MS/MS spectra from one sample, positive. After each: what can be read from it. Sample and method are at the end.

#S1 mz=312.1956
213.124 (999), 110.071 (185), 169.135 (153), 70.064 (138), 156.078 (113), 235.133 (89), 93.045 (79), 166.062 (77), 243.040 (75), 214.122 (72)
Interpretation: [M+H]+ of C15H25N3O4; a weak lead is Val-pro-pro, CC(C)C(N)C(=O)N1CCCC1C(=O)N1CCCC1C(=O)O or something close to it. A better scan would help confirm this. RT = 111 s.
Fragment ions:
- 70.064 C4H8N+
- 93.045 C5H5N2+
- 110.071 C5H8N3+
- 166.062 C7H8N3O2+
- 169.135 C9H17N2O+
- 213.124 C10H17N2O3+
- 214.122 C14H16NO+
- 235.133 C14H19O3+
Chance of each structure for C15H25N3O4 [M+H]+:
- Val-pro-pro, CC(C)C(N)C(=O)N1CCCC1C(=O)N1CCCC1C(=O)O, p=0.37
- CCCC(N)C(=O)N1CCCC1C(=O)N1CCCC1C(=O)O (in silico), p=0.03
- not listed, p=0.60

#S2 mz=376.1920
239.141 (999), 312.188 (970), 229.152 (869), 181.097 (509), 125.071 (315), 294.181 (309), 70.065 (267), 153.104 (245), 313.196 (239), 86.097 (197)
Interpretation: Ion formula probably C16H30N3O5S+. This spectrum alone may not be enough to confirm it. RT = 113 s.
Fragment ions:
- 70.065 C4H8N+
- 86.097 C5H12N+
- 125.071 C6H9N2O+
- 153.104 C8H13N2O+
- 181.097 C9H13N2O2+
- 229.152 C11H21N2O3+
- 312.188 C15H26N3O4+

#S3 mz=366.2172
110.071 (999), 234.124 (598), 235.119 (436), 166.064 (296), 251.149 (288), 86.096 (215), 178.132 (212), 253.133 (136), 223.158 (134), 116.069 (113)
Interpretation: [M+H]+ of C17H27N5O4; a weak lead is CC(C)CC(N)C(=O)NC(Cc1cnc[nH]1)C(=O)N1CCCC1C(=O)O or something close to it. A better scan would help confirm this. RT = 113 s.
Fragment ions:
- 86.096 C5H12N+
- 110.071 C5H8N3+
- 166.064 C12H8N+
- 234.124 C12H16N3O2+
- 235.119 C11H15N4O2+
- 251.149 C12H19N4O2+
- 253.133 C16H17N2O+
Chance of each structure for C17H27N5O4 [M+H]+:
- CC(C)CC(N)C(=O)NC(Cc1cnc[nH]1)C(=O)N1CCCC1C(=O)O, p=0.38
- CCC(C)C(N)C(=O)NC(Cc1cnc[nH]1)C(=O)N1CCCC1C(=O)O, p=0.09
- not listed, p=0.53

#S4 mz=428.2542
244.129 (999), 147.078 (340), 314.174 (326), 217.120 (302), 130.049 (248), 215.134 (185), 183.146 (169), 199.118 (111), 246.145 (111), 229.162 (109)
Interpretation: Ion C19H34N5O6+, likely [M+H]+ of C19H33N5O6; structure open. A better scan would help confirm this. RT = 115 s.
Fragment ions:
- 130.049 C5H8NO3+
- 147.078 C5H11N2O3+
- 199.118 C8H15N4O2+
- 244.129 C10H18N3O4+
- 246.145 C10H20N3O4+
Chance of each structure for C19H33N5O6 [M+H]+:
- CCC(C)C(NC(=O)C(C)N)C(=O)N1CCCC1C(=O)NC(CCC(N)=O)C(=O)O (in silico), p=0.11
- CC(C)CC(NC(=O)C(C)N)C(=O)N1CCCC1C(=O)NC(CCC(N)=O)C(=O)O (in silico), p=0.07
- not listed, p=0.82

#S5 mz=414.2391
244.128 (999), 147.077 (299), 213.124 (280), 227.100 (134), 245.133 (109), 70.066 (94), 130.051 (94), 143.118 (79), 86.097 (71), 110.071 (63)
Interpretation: Ion formula probably C18H32N5O6+. A better scan would help confirm this. RT = 115 s.
Fragment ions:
- 70.066 C4H8N+
- 86.097 C5H12N+
- 110.071 C5H8N3+
- 130.051 C5H8NO3+
- 143.118 C7H15N2O+
- 147.077 C5H11N2O3+
- 213.124 C10H17N2O3+
- 227.100 C5H15N4O6+
- 244.128 C10H18N3O4+

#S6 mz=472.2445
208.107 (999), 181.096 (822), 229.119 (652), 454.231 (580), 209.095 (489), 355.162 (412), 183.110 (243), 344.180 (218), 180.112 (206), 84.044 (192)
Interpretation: Ion formula probably C20H34N5O8+. RT = 115 s.
Fragment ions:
- 84.044 C4H6NO+
- 180.112 C9H14N3O+
- 181.096 C9H13N2O2+
- 183.110 C4H15N4O4+
- 208.107 C10H14N3O2+
- 229.119 C10H17N2O4+
- 355.162 C15H23N4O6+
- 454.231 C20H32N5O7+
Chance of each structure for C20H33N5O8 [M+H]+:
- CC(C)C(NC(=O)C(CCC(=O)O)NC(=O)C1CCCN1C(=O)C(N)CCC(N)=O)C(=O)O (in silico), p=0.13
- CC(C)C(NC(=O)C(CCC(=O)O)NC(=O)C(CCC(N)=O)NC(=O)C1CCCN1)C(=O)O (in silico), p=0.03
- not listed, p=0.84

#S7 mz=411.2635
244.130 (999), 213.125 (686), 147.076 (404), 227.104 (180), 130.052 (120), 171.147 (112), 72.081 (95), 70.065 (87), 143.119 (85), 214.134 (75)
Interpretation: [M+H]+ of C20H34N4O5; a weak lead is CC(C)C(N)C(=O)NC(C(=O)N1CCCC1C(=O)N1CCCC1C(=O)O)C(C)C or something close to it. A better scan would help confirm this. RT = 117 s.
Fragment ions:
- 70.065 C4H8N+
- 72.081 C4H10N+
- 143.119 C7H15N2O+
- 147.076 C5H11N2O3+
- 171.147 C9H19N2O+
- 214.134 C13H16N3+
- 227.104 C10H15N2O4+
- 244.130 C10H18N3O4+
Chance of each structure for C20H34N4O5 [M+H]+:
- CC(C)C(N)C(=O)NC(C(=O)N1CCCC1C(=O)N1CCCC1C(=O)O)C(C)C, p=0.55
- not listed, p=0.45

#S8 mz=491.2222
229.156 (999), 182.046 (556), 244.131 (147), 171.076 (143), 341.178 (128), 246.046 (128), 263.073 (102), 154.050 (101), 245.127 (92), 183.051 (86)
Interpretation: Ion C20H35N4O8S+, likely [M+H]+ of C20H34N4O8S; structure open. Likely class: Polypeptides. A better scan would help confirm this. RT = 119 s.
Fragment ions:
- 154.050 C7H8NO3+
- 171.076 C7H11N2O3+

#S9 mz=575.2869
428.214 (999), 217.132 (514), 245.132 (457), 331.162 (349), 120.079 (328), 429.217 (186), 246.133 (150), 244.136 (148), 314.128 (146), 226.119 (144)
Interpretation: [M+H]+ of C27H38N6O8; a weak lead is NC(=O)CCC(NC(=O)C1CCCN1C(=O)C1CCCN1C(=O)C(N)Cc1ccccc1)C(=O)NC(CO)C(=O)O or something close to it. Likely class: Polypeptides. A better scan would help confirm this. RT = 121 s.
Fragment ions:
- 217.132 C13H17N2O+
- 226.119 C10H16N3O3+
- 245.132 C19H17+
Chance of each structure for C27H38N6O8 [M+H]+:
- NC(=O)CCC(NC(=O)C1CCCN1C(=O)C1CCCN1C(=O)C(N)Cc1ccccc1)C(=O)NC(CO)C(=O)O, p=0.64
- not listed, p=0.36

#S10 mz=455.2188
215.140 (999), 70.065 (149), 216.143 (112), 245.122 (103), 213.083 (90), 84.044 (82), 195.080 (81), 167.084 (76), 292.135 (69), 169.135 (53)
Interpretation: Ion C20H31N4O8+, likely [M+H]+ of C20H30N4O8; structure open. A better scan would help confirm this. RT = 123 s.
Fragment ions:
- 70.065 C4H8N+
- 84.044 C4H6NO+
- 167.084 C13H11+
- 169.135 C9H17N2O+
- 195.080 C14H11O+
- 213.083 C4H13N4O6+
- 215.140 C10H19N2O3+
- 245.122 C9H17N4O4+
- 292.135 C19H18NO2+
Chance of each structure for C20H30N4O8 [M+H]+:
- CC(C)C(NC(=O)C1CCCN1C(=O)C(CCC(=O)O)NC(=O)C1CCC(=O)N1)C(=O)O (in silico), p=0.13
- not listed, p=0.87

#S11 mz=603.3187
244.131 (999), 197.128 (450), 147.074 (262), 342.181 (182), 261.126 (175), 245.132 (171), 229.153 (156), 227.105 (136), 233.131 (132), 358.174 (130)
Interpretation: Ion formula probably C29H43N6O8+. A better scan would help confirm this. RT = 123 s.
Fragment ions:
- 197.128 C10H17N2O2+
- 229.153 C11H21N2O3+
Chance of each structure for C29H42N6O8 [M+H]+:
- CC(C)C(N)C(=O)N1CCCC1C(=O)NC(Cc1ccc(O)cc1)C(=O)N1CCCC1C(=O)NC(CCC(N)=O)C(=O)O, p=0.24
- CC(C)C(NC(=O)C1CCCN1)C(=O)NC(Cc1ccc(O)cc1)C(=O)NC(CCC(N)=O)C(=O)N1CCCC1C(=O)O (in silico), p=0.03
- not listed, p=0.73

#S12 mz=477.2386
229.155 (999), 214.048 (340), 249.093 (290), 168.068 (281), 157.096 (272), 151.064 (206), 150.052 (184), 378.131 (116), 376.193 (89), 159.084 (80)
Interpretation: Ion C20H37N4O7S+, likely [M+H]+ of C20H36N4O7S; structure open. A better scan would help confirm this. RT = 125 s.
Fragment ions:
- 157.096 C7H13N2O2+
- 159.084 C8H15OS+
- 229.155 C11H21N2O3+
- 378.131 C14H24N3O7S+
Chance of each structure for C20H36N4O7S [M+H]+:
- CCC(C)C(NC(=O)C1CCCN1C(=O)C(CCS(C)=O)NC(=O)C(N)C(C)O)C(=O)O (in silico), p=0.07
- CC(C)CC(NC(=O)C1CCCN1C(=O)C(CCS(C)=O)NC(=O)C(N)C(C)O)C(=O)O (in silico), p=0.03
- not listed, p=0.90

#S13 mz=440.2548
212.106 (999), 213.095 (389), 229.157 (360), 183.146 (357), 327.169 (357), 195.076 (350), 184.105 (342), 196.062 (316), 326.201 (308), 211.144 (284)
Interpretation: Ion C20H34N5O6+, likely [M+H]+ of C20H33N5O6; structure open. A better scan would help confirm this. RT = 125 s.
Fragment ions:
- 195.076 C9H11N2O3+
- 211.144 C11H19N2O2+
Chance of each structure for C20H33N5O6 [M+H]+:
- CCC(C)C(N)C(=O)N1CCCC1C(=O)NC(CC(N)=O)C(=O)N1CCCC1C(=O)O (in silico), p=0.05
- CC(C)CC(N)C(=O)N1CCCC1C(=O)NC(CC(N)=O)C(=O)N1CCCC1C(=O)O (in silico), p=0.05
- not listed, p=0.90

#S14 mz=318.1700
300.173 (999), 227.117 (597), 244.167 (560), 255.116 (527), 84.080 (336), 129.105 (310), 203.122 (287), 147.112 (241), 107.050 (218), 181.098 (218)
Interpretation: Ion formula probably C18H24NO4+. A better scan would help confirm this. Much of the strong signal is not assigned to this ion. RT = 127 s

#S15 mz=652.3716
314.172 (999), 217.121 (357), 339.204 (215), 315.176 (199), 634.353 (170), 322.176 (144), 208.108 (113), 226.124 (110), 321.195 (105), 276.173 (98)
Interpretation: Ion C30H50N7O9+, likely [M+H]+ of C30H49N7O9; structure open. Likely class: Polypeptides. RT = 127 s.
Fragment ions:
- 208.108 C10H14N3O2+
- 634.353 C30H48N7O8+
Chance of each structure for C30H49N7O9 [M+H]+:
- CC(C)CC(NC(=O)C1CCCN1C(=O)C(N)CCC(N)=O)C(=O)N1CCCC1C(=O)N1CCCC1C(=O)NC(C(=O)O)C(C)O (in silico), p=0.13
- not listed, p=0.87

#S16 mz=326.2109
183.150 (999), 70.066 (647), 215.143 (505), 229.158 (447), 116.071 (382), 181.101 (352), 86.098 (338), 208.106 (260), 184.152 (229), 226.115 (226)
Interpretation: Ion formula probably C16H28N3O4+. A better scan would help confirm this. RT = 129 s.
Fragment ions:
- 70.066 C4H8N+
- 86.098 C5H12N+
- 116.071 C5H10NO2+
- 181.101 C14H13+
- 183.150 C10H19N2O+
- 208.106 C10H14N3O2+
- 215.143 C15H19O+
Chance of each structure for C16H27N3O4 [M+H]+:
- Ile-Pro-Pro, CCC(C)C(N)C(=O)N1CCCC1C(=O)N1CCCC1C(=O)O, p=0.25
- Leu-Pro-Pro, CC(C)CC(N)C(=O)N1CCCC1C(=O)N1CCCC1C(=O)O, p=0.24
- not listed, p=0.51

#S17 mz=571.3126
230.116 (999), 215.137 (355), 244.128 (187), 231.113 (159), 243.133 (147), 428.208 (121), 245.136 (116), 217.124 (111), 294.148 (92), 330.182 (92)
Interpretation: [M+H]+ of C25H42N6O9; a weak lead is CCC(C)C(NC(=O)C(N)CCC(=O)O)C(=O)NC(C(=O)N1CCCC1C(=O)NC(CC(N)=O)C(=O)O)C(C)C or something close to it. A better scan would help confirm this. RT = 129 s.
Fragment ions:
- 217.124 C14H17O2+
- 230.116 C14H16NO2+
- 231.113 C13H15N2O2+
Chance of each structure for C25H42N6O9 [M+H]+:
- CCC(C)C(NC(=O)C(N)CCC(=O)O)C(=O)NC(C(=O)N1CCCC1C(=O)NC(CC(N)=O)C(=O)O)C(C)C, p=0.15
- not listed, p=0.85

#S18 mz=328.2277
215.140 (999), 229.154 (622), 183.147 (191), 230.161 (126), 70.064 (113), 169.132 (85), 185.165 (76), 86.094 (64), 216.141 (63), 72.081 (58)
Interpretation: Ion formula probably C16H30N3O4+. A better scan would help confirm this. RT = 135 s.
Fragment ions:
- 70.064 C4H8N+
- 72.081 C4H10N+
- 169.132 C9H17N2O+
- 183.147 C10H19N2O+
- 185.165 C10H21N2O+
- 215.140 C10H19N2O3+
- 229.154 C11H21N2O3+
Chance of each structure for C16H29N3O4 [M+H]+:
- Ile-Pro-Val, CCC(C)C(N)C(=O)N1CCCC1C(=O)NC(C(=O)O)C(C)C, p=0.22
- CCC(C)C(NC(=O)C1CCCN1C(=O)C(N)C(C)C)C(=O)O, p=0.07
- Diprotin B, CC(C)CC(NC(=O)C1CCCN1C(=O)C(N)C(C)C)C(=O)O, p=0.04
- Leu-Pro-Val, CC(C)CC(N)C(=O)N1CCCC1C(=O)NC(C(=O)O)C(C)C, p=0.04
- not listed, p=0.63

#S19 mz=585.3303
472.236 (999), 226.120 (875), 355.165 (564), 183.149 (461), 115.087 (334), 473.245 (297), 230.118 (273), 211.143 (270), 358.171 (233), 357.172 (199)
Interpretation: Ion C26H45N6O9+, likely [M+H]+ of C26H44N6O9; structure open. A better scan would help confirm this. RT = 138 s.
Fragment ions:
- 115.087 C5H11N2O+
- 183.149 C10H19N2O+
- 230.118 C14H16NO2+
- 355.165 C15H23N4O6+
- 357.172 C10H25N6O8+
- 358.171 C14H24N5O6+
- 472.236 C20H34N5O8+
Chance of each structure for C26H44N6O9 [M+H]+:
- CCC(C)C(N)C(=O)N1CCCC1C(=O)NC(CCC(N)=O)C(=O)NC(CCC(=O)O)C(=O)NC(C(=O)O)C(C)C (in silico), p=0.06
- CC(C)CC(N)C(=O)N1CCCC1C(=O)NC(CCC(N)=O)C(=O)NC(CCC(=O)O)C(=O)NC(C(=O)O)C(C)C (in silico), p=0.04
- not listed, p=0.90

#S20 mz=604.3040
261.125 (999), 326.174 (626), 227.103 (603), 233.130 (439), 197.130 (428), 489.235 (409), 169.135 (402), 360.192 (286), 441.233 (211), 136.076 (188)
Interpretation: Likely beta-casochemotide-1, CC(C)C(NC(=O)C1CCCN1C(=O)C(N)Cc1ccc(O)cc1)C(=O)NC(CCC(=O)O)C(=O)N1CCCC1C(=O)O or a close isomer (C29H41N5O9, [M+H]+). RT = 138 s.
Fragment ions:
- 136.076 C8H10NO+
- 169.135 C9H17N2O+
- 227.103 C10H15N2O4+
- 489.235 C24H33N4O7+
Chance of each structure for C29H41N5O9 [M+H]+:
- beta-casochemotide-1, CC(C)C(NC(=O)C1CCCN1C(=O)C(N)Cc1ccc(O)cc1)C(=O)NC(CCC(=O)O)C(=O)N1CCCC1C(=O)O, p=0.74
- not listed, p=0.26

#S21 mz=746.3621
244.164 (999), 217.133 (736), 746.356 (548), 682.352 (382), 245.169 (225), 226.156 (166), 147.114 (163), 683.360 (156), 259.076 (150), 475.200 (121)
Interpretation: Ion C35H52N7O9S+, likely [M+H]+ of C35H51N7O9S; structure open. A better scan would help confirm this. RT = 140 s.
Fragment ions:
- 147.114 C6H15N2O2+
- 217.133 C13H17N2O+
- 226.156 C11H20N3O2+
- 244.164 C11H22N3O3+
- 746.356 C35H52N7O9S+ (precursor)
Chance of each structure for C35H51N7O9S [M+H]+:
- CS(=O)CCC(NC(=O)C1CCC(=O)N1)C(=O)N1CCCC1C(=O)NC(Cc1ccccc1)C(=O)N1CCCC1C(=O)NC(CCCCN)C(=O)O (in silico), p=0.16
- not listed, p=0.84

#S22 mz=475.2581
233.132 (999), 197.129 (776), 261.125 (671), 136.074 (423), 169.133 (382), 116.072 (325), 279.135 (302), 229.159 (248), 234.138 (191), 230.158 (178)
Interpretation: Ion C24H35N4O6+, likely [M+H]+ of C24H34N4O6; structure open. Likely class: Polypeptides. A better scan would help confirm this. RT = 140 s.
Fragment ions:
- 116.072 C5H10NO2+
- 169.133 C9H17N2O+
- 197.129 C10H17N2O2+
- 229.159 C16H21O+
- 233.132 C18H17+
Chance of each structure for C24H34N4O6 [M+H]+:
- CC(C)C(N)C(=O)N1CCCC1C(=O)NC(Cc1ccc(O)cc1)C(=O)N1CCCC1C(=O)O (in silico), p=0.15
- not listed, p=0.85

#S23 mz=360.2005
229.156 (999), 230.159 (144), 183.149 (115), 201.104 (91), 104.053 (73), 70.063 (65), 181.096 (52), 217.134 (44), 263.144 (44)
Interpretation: Ion C16H30N3O4S+, likely [M+H]+ of C16H29N3O4S; structure open. RT = 141 s.
Fragment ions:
- 70.063 C4H8N+
- 104.053 C4H10NS+
- 181.096 C9H13N2O2+
- 183.149 C10H19N2O+
- 201.104 C9H17N2OS+
- 217.134 C13H17N2O+
- 229.156 C11H21N2O3+
- 263.144 C11H23N2O3S+
Chance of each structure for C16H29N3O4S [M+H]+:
- Met-Pro-Ile, CCC(C)C(NC(=O)C1CCCN1C(=O)C(N)CCSC)C(=O)O, p=0.26
- Met-Pro-Leu, CSCCC(N)C(=O)N1CCCC1C(=O)NC(CC(C)C)C(=O)O, p=0.21
- not listed, p=0.53

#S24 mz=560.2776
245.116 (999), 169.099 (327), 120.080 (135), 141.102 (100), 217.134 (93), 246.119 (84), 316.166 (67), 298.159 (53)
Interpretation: Likely CC(N)C(=O)N1CCCC1C(=O)NC(Cc1ccccc1)C(=O)N1CCCC1C(=O)NC(CCC(=O)O)C(=O)O or a close isomer (C27H37N5O8, [M+H]+). Likely class: Polypeptides. RT = 142 s.
Fragment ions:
- 120.080 C8H10N+
- 141.102 C7H13N2O+
- 169.099 C8H13N2O2+
- 217.134 C13H17N2O+
Chance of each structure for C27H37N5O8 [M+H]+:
- CC(N)C(=O)N1CCCC1C(=O)NC(Cc1ccccc1)C(=O)N1CCCC1C(=O)NC(CCC(=O)O)C(=O)O, p=0.77
- not listed, p=0.23

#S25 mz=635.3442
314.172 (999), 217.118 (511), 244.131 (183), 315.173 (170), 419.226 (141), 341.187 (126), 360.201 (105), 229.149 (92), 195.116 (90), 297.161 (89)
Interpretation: Ion formula probably C30H47N6O9+. A better scan would help confirm this. RT = 142 s.
Fragment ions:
- 195.116 C15H15+

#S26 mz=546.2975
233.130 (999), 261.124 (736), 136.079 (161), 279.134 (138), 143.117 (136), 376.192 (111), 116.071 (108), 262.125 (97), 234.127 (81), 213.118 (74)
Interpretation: [M+H]+ of C27H39N5O7; a weak lead is CC(N)C(=O)NC(C(=O)N1CCCC1C(=O)NC(Cc1ccc(O)cc1)C(=O)N1CCCC1C(=O)O)C(C)C or something close to it. Likely class: Polypeptides. RT = 144 s.
Fragment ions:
- 116.071 C5H10NO2+
- 143.117 C7H15N2O+
- 213.118 C5H17N4O5+
- 234.127 C17H16N+
- 279.134 C14H19N2O4+
- 376.192 C24H26NO3+
Chance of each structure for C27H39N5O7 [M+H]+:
- CC(N)C(=O)NC(C(=O)N1CCCC1C(=O)NC(Cc1ccc(O)cc1)C(=O)N1CCCC1C(=O)O)C(C)C, p=0.60
- not listed, p=0.40

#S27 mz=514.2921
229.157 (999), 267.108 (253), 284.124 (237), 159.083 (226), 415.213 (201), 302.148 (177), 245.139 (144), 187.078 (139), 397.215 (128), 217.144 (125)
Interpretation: Ion C23H40N5O8+, likely [M+H]+ of C23H39N5O8; structure open. A better scan would help confirm this. RT = 146 s.
Fragment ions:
- 229.157 C16H21O+
- 284.124 C12H18N3O5+
- 302.148 C11H20N5O5+

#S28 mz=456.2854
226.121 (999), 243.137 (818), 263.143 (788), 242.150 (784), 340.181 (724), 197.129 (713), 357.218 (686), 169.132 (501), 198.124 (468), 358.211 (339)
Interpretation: Ion C21H38N5O6+, likely [M+H]+ of C21H37N5O6; structure open. A better scan would help confirm this. RT = 146 s.
Fragment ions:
- 197.129 C10H17N2O2+
- 198.124 C9H16N3O2+
- 242.150 C11H20N3O3+
- 243.137 C16H19O2+
Chance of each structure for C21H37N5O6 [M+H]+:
- CC(C)CC(NC(=O)C(CCC(N)=O)NC(=O)C1CCCN1C(=O)C(N)C(C)C)C(=O)O (in silico), p=0.11
- CCC(C)C(NC(=O)C(CCC(N)=O)NC(=O)C1CCCN1C(=O)C(N)C(C)C)C(=O)O (in silico), p=0.04
- not listed, p=0.85

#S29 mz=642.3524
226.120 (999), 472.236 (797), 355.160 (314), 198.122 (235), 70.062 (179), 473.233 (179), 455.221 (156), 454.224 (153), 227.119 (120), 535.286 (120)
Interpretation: Ion formula probably C28H48N7O10+. A better scan would help confirm this. RT = 146 s.
Fragment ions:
- 227.119 C14H15N2O+
- 535.286 C25H39N6O7+

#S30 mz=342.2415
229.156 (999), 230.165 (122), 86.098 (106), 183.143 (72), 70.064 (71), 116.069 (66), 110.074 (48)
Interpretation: Ion C17H32N3O4+, likely [M+H]+ of C17H31N3O4; structure open. A better scan would help confirm this. RT = 146 s.
Fragment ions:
- 70.064 C4H8N+
- 116.069 C5H10NO2+
- 229.156 C11H21N2O3+
- 230.165 C14H20N3+
Chance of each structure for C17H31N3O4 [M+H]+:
- diprotin A, CCC(C)C(N)C(=O)N1CCCC1C(=O)NC(C(=O)O)C(C)CC, p=0.26
- CCC(C)C(N)C(=O)N1CCC(C(=O)NC(C(=O)O)C(C)C)CC1, p=0.06
- CC(C)CC(N)C(=O)N1CCC(C(=O)NC(C(=O)O)C(C)C)CC1, p=0.03
- Ile-Pro-Leu, CCC(C)C(N)C(=O)N1CCCC1C(=O)NC(CC(C)C)C(=O)O, p=0.03
- not listed, p=0.62

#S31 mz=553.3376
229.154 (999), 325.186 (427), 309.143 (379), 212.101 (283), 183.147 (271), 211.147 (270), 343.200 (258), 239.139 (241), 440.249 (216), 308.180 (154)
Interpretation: Ion C26H45N6O7+, likely [M+H]+ of C26H44N6O7; structure open. A better scan would help confirm this. RT = 146 s.
Fragment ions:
- 211.147 C16H19+
- 229.154 C11H21N2O3+
- 239.139 C12H19N2O3+
- 308.180 C12H26N3O6+
Chance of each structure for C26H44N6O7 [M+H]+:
- CC(C)CC(N)C(=O)N1CCCC1C(=O)NC(C(=O)N1CCCC1C(=O)NC(CCC(N)=O)C(=O)O)C(C)C, p=0.39
- CCC(C)C(N)C(=O)N1CCCC1C(=O)NC(C(=O)N1CCCC1C(=O)NC(CCC(N)=O)C(=O)O)C(C)C (in silico), p=0.05
- not listed, p=0.56

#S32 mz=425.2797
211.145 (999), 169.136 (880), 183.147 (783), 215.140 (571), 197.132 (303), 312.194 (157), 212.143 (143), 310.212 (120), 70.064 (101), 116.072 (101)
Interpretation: Ion C21H37N4O5+, likely [M+H]+ of C21H36N4O5; structure open. A better scan would help confirm this. RT = 150 s.
Fragment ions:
- 70.064 C4H8N+
- 116.072 C5H10NO2+
- 183.147 C10H19N2O+
- 197.132 C15H17+
- 211.145 C11H19N2O2+
- 212.143 C15H18N+
- 215.140 C10H19N2O3+
- 310.212 C16H28N3O3+
Chance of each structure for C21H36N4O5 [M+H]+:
- CC(C)CC(N)C(=O)N1CCCC1C(=O)NC(C(=O)N1CCCC1C(=O)O)C(C)C (in silico), p=0.13
- CCC(C)C(N)C(=O)N1CCCC1C(=O)NC(C(=O)N1CCCC1C(=O)O)C(C)C (in silico), p=0.04
- not listed, p=0.83

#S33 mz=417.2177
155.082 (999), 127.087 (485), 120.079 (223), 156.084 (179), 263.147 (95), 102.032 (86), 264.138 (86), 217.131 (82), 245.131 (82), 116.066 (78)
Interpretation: Ion C21H29N4O5+, likely [M+H]+ of C21H28N4O5; structure open. A better scan would help confirm this. RT = 152 s.
Fragment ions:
- 102.032 C7H4N+
- 120.079 C8H10N+
- 127.087 C6H11N2O+
- 155.082 C7H11N2O2+
- 245.131 C19H17+
- 264.138 C18H18NO+
Chance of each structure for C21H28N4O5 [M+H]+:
- NC(Cc1ccccc1)C(=O)N1CCCC1C(=O)NCC(=O)N1CCCC1C(=O)O, p=0.15
- NCC(=O)N1CCCC1C(=O)NC(Cc1ccccc1)C(=O)N1CCCC1C(=O)O (in silico), p=0.03
- O=C(CNC(=O)C1CCCN1)NC(Cc1ccccc1)C(=O)N1CCCC1C(=O)O (in silico), p=0.03
- not listed, p=0.79

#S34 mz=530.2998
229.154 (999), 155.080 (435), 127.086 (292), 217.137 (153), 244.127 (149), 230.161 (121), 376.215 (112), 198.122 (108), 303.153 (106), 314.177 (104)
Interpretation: Ion formula probably C27H40N5O6+. A better scan would help confirm this. RT = 154 s.
Fragment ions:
- 127.086 C6H11N2O+
- 198.122 C9H16N3O2+
- 229.154 C11H21N2O3+
- 303.153 C13H23N2O6+
- 314.177 C19H24NO3+
Chance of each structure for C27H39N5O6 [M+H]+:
- CCC(C)C(NC(=O)C1CCCN1C(=O)CNC(=O)C1CCCN1C(=O)C(N)Cc1ccccc1)C(=O)O, p=0.20
- CC(C)CC(NC(=O)C1CCCN1C(=O)CNC(=O)C1CCCN1C(=O)C(N)Cc1ccccc1)C(=O)O (in silico), p=0.04
- not listed, p=0.76

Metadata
Sample origin: Pseudomonas aeruginosa
Mass spectrometer: microTOF LC
Run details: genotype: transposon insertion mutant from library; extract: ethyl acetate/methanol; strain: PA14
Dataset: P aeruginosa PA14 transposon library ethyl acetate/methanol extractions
